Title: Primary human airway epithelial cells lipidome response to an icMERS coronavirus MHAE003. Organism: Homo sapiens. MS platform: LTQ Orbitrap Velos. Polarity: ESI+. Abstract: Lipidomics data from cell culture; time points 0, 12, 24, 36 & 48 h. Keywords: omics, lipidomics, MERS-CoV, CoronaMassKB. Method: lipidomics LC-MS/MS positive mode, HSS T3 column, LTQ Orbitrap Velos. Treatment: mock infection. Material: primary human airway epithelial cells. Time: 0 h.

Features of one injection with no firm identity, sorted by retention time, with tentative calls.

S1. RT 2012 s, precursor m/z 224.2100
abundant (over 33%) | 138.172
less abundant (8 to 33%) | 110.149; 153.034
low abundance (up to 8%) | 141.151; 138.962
Best ion formula, uncertain: C13H26N3+. This scan alone may not settle the call. Some main peaks are unassigned, so the spectrum may be mixed.

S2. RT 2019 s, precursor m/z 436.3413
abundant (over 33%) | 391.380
Best ion formula, uncertain: C26H46NO4+. Some main peaks are unassigned, so the spectrum may be mixed.

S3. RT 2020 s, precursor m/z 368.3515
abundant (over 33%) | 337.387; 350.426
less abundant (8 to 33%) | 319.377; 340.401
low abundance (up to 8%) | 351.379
Best ion formula, uncertain: C23H46NO2+. This scan alone may not settle the call. Some main peaks are unassigned, so the spectrum may be mixed.

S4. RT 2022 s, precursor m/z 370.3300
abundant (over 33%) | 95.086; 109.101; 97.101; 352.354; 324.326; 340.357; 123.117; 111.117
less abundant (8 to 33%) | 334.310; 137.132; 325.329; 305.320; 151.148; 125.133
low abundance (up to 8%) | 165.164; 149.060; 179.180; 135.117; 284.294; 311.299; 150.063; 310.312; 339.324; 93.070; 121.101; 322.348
[M+H]+ of C22H43NO3; a weak lead is Gly-C20:0, CCCCCCCCCCCCCCCCCCCC(=O)NCC(=O)O or something close to it.
Annotated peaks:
  334.310 C22H40NO+ loss of 2 H2O
  324.326 C21H42NO+ loss of CH2O2
  310.312 C20H40NO+ loss of C2H4O2
  284.294 C18H38NO+ loss of C4H6O2
  179.180 C13H23+
  165.164 C12H21+
  151.148 C11H19+
  137.132 C10H17+
  135.117 C10H15+
  125.133 C9H17+
  123.117 C9H15+
  121.101 C9H13+
  111.117 C8H15+
  109.101 C8H13+
  97.101 C7H13+
  95.086 C7H11+
  93.070 C7H9+

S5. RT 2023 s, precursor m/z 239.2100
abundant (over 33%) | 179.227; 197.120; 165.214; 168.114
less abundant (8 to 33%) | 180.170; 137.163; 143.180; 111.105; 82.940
Ion formula C14H27N2O+; adduct and structure open. This scan alone may not settle the call. Some main peaks are unassigned, so the spectrum may be mixed.

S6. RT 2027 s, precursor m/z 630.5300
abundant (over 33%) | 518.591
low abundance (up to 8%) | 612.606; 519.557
Reads as inorganic or metal-containing ion. This scan alone may not settle the call.

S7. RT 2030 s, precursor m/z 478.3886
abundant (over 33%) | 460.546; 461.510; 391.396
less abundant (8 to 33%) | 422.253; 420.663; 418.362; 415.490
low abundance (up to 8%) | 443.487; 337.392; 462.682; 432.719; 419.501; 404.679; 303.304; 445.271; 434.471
Best ion formula, uncertain: C29H52NO4+. This scan alone may not settle the call.

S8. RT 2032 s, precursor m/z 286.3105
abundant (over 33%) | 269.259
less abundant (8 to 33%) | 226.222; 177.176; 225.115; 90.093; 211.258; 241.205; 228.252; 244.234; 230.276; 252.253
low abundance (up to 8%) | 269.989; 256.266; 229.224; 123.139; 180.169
Best ion formula, uncertain: C18H40NO+. This scan alone may not settle the call. Some main peaks are unassigned, so the spectrum may be mixed.

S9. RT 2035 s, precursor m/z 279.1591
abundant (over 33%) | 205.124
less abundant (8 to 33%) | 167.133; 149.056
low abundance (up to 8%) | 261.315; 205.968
Best ion formula, uncertain: C16H23O4+.

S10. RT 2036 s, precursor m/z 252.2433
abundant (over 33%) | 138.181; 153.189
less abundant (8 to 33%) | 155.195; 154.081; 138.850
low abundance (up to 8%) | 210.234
Ion formula C15H30N3+; adduct and structure open. This scan alone may not settle the call. Some main peaks are unassigned, so the spectrum may be mixed.

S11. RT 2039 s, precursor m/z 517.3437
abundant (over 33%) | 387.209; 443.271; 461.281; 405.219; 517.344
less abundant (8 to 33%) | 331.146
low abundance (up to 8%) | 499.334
Mass differences fit C4H8 to 461.281. Tentative formulas, best first: C31H50O4P+ 0.28; C30H49N2O3S+ 0.22. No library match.

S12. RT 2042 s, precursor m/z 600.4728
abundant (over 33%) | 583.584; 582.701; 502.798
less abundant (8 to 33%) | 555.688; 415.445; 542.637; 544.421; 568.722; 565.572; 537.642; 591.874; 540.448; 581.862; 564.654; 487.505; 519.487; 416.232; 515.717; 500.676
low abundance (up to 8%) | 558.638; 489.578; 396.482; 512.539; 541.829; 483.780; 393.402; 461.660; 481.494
Best ion formula, uncertain: C34H67NO5P+. This scan alone may not settle the call. Some main peaks are unassigned, so the spectrum may be mixed.

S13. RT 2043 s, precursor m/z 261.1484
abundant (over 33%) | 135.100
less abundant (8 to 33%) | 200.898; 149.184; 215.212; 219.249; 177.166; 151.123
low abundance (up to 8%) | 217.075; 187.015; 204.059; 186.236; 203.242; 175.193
Ion formula C16H21O3+; adduct and structure open. This scan alone may not settle the call.

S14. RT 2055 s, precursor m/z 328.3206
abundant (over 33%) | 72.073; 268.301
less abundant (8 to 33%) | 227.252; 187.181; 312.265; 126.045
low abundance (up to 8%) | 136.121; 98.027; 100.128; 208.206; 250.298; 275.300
Best ion formula, uncertain: C20H42NO2+.

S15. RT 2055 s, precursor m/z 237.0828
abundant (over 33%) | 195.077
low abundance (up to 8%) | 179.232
Likely calcium adduct ion: CaC8H21O3S+. This scan alone may not settle the call.

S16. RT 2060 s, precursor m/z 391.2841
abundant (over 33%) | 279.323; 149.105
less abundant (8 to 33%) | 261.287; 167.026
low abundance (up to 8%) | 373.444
Best ion formula, uncertain: C24H39O4+. This scan alone may not settle the call. Some main peaks are unassigned, so the spectrum may be mixed.

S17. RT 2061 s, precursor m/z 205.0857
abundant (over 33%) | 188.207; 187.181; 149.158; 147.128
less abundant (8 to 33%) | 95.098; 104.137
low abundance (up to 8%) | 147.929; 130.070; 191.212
Best ion formula, uncertain: C12H13O3+. This scan alone may not settle the call. Some main peaks are unassigned, so the spectrum may be mixed.

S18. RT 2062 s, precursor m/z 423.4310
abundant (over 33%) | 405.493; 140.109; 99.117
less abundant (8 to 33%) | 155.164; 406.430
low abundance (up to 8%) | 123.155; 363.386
Best ion formula, uncertain: C27H55N2O+. This scan alone may not settle the call. Some main peaks are unassigned, so the spectrum may be mixed.

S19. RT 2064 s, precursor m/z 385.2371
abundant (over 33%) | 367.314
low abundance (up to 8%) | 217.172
Ion formula C24H33O4+; adduct and structure open. This scan alone may not settle the call. Some main peaks are unassigned, so the spectrum may be mixed.
